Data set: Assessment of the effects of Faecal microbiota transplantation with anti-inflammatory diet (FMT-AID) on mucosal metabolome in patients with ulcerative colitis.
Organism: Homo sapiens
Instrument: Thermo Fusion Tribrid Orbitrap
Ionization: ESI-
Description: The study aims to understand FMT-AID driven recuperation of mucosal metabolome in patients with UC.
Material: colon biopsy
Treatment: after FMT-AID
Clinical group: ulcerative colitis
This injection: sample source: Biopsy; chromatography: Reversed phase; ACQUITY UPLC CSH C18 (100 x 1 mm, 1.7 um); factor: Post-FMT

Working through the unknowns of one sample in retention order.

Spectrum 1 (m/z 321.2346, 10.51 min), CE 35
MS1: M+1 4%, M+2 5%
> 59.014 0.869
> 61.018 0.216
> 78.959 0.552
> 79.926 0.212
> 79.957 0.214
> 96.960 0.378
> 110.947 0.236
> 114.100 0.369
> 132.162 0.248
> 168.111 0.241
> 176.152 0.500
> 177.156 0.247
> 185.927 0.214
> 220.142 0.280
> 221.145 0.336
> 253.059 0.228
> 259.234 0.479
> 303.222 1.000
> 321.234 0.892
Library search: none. Formula: undetermined. Precursor loses H2O to 303.222.

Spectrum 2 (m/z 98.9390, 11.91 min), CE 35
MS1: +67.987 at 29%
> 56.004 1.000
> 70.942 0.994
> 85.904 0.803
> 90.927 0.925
Likely inorganic or metal-containing ion. Estimated probability 0.65.

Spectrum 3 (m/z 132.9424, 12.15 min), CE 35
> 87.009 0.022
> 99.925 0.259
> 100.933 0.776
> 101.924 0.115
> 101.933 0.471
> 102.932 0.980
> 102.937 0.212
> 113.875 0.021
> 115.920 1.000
Likely inorganic or metal-containing ion. Estimated probability 0.80. The spectrum may be mixed.

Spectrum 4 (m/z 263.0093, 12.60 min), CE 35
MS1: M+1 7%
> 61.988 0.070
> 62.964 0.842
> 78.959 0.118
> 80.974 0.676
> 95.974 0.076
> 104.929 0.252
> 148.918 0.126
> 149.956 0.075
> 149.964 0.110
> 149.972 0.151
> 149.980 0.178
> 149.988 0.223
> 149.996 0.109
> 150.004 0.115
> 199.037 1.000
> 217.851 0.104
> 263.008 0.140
Ion C5H13O8P2-, likely [M-H]- of C5H14O8P2; structure open.

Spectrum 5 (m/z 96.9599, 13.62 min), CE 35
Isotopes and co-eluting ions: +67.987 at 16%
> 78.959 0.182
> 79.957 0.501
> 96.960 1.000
Likely inorganic or metal-containing ion. Estimated probability 0.65.
